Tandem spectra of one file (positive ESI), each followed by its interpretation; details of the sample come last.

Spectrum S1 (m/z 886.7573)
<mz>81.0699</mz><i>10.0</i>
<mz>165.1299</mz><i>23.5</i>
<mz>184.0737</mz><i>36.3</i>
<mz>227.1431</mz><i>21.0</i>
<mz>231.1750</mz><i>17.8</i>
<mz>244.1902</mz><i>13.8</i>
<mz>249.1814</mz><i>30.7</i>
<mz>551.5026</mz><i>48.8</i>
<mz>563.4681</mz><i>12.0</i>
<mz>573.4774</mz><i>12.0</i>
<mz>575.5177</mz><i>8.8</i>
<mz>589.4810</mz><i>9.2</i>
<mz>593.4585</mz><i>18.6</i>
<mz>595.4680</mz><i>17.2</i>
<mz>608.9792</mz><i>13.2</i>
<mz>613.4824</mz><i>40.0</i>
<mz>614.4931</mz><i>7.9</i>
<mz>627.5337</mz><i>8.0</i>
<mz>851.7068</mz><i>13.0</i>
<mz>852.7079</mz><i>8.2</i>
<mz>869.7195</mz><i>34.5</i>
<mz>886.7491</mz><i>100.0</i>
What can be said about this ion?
Losses from the precursor: NH3 to 869.7195. By mass alone: 81.0699 C6H9+. Formula: undetermined. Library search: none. It comes off at 7.4 min.

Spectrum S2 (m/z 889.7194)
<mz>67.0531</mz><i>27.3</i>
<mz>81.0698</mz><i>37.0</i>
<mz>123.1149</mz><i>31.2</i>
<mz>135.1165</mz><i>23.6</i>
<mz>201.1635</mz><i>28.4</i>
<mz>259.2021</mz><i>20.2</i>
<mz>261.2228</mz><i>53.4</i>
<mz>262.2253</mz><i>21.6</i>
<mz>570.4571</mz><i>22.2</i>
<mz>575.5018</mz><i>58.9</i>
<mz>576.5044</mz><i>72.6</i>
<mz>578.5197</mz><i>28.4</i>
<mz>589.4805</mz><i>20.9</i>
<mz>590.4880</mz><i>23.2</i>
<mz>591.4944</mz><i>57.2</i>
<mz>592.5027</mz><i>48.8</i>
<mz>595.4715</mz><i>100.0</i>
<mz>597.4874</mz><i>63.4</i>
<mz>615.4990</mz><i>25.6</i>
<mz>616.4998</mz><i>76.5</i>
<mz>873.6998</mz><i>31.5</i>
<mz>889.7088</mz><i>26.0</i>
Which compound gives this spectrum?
Tentative composition C57H94NO6+. It comes off at 7.4 min.

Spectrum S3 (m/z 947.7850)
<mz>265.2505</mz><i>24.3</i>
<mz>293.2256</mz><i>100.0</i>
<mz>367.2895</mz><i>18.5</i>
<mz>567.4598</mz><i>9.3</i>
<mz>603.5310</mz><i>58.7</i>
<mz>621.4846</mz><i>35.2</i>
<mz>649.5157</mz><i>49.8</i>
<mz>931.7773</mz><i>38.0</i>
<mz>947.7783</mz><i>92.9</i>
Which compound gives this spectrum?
Tentative composition C53H108N2O9P+. Estimated probability 0.52. It comes off at 7.9 min.
Peaks: 265.2505 = C18H33O+; 603.5310 = C34H71N2O6+; 621.4846 = C34H70O7P+; 649.5157 = C36H74O7P+; 947.7783 = C53H108N2O9P+ (precursor)
Ranked candidates for C53H104NO9P [M+NH4]+: 10% CCCCCCCCCCCCCCCC(=O)NCCOP(=O)(O)OCC(COC(=O)CCCCCCCCCCCCCCC)OC(=O)CCCCCCCCCCCCCCC; 90% something else

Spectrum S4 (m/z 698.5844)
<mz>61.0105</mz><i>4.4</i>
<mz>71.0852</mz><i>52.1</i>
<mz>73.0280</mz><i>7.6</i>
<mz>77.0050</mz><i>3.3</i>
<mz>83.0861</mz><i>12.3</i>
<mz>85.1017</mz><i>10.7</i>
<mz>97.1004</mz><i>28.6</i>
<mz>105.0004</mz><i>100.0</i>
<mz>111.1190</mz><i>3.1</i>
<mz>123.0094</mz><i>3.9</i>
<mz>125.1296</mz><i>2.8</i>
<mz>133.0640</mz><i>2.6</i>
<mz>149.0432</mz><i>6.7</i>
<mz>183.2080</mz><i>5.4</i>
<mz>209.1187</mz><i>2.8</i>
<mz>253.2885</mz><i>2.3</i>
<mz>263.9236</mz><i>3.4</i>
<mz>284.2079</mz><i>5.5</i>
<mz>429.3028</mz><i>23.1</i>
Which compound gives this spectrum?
By mass alone: 97.1004 C7H13+, 85.1017 C6H13+, 83.0861 C6H11+, 73.0280 C3H5O2+, 71.0852 C5H11+. Formula: undetermined. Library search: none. It comes off at 9.9 min.

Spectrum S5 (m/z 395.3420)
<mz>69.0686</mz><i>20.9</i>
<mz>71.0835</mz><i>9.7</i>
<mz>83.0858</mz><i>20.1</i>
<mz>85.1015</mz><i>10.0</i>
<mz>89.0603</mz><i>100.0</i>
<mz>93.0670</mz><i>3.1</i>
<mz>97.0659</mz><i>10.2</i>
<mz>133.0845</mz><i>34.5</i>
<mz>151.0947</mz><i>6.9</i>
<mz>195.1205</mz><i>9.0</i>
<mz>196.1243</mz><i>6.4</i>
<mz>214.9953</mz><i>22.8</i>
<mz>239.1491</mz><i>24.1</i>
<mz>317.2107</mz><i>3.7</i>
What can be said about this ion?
By mass alone: 89.0603 C4H9O2+, 85.1015 C6H13+, 83.0858 C6H11+. Possible markers: 89.0603 (polyethylene glycol unit). Formula: undetermined. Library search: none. It comes off at 9.5 min.

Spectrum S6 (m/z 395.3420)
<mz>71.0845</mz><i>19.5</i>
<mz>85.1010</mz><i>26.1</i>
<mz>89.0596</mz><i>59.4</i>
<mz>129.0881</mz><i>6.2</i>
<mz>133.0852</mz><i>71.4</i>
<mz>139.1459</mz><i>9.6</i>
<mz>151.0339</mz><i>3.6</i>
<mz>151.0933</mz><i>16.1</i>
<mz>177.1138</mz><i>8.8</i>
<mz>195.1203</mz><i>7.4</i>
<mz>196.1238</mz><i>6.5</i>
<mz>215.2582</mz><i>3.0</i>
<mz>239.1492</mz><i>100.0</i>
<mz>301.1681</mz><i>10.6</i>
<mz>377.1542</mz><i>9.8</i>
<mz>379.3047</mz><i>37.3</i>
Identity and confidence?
By mass alone: 89.0596 C4H9O2+, 85.1010 C6H13+, 71.0845 C5H11+. Possible markers: 89.0596 (polyethylene glycol unit). Formula: undetermined. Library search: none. It comes off at 10.0 min.

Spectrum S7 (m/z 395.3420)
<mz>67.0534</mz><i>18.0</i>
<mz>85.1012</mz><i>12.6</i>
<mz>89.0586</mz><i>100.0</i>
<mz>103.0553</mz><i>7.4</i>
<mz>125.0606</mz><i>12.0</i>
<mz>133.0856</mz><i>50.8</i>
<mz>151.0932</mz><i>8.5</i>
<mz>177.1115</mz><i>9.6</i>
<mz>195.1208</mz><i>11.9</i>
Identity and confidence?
By mass alone: 125.0606 C7H9O2+, 89.0586 C4H9O2+, 85.1012 C6H13+, 67.0534 C5H7+. Possible markers: 89.0586 (polyethylene glycol unit). Formula: undetermined. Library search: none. It comes off at 10.0 min.

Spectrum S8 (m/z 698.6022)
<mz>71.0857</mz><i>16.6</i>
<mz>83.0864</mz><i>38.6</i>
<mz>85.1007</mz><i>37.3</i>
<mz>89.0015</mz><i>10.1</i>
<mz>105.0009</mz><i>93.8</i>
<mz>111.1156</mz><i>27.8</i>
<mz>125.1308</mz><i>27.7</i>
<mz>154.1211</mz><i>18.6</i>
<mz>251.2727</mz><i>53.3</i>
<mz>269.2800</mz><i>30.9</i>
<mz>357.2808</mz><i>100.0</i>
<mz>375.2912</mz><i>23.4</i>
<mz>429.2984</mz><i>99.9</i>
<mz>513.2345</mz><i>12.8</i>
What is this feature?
By mass alone: 85.1007 C6H13+, 83.0864 C6H11+, 71.0857 C5H11+. Formula: undetermined. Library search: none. It comes off at 8.7 min.

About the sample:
MS platform: 6560 Q-TOF LC/MS
Preparation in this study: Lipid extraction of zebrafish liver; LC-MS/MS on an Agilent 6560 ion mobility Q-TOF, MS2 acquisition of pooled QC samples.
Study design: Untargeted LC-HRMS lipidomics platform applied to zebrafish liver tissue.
Sample metadata: run type: pooled QC
Data set: Lipidomics of zebrafish liver tissues
Repository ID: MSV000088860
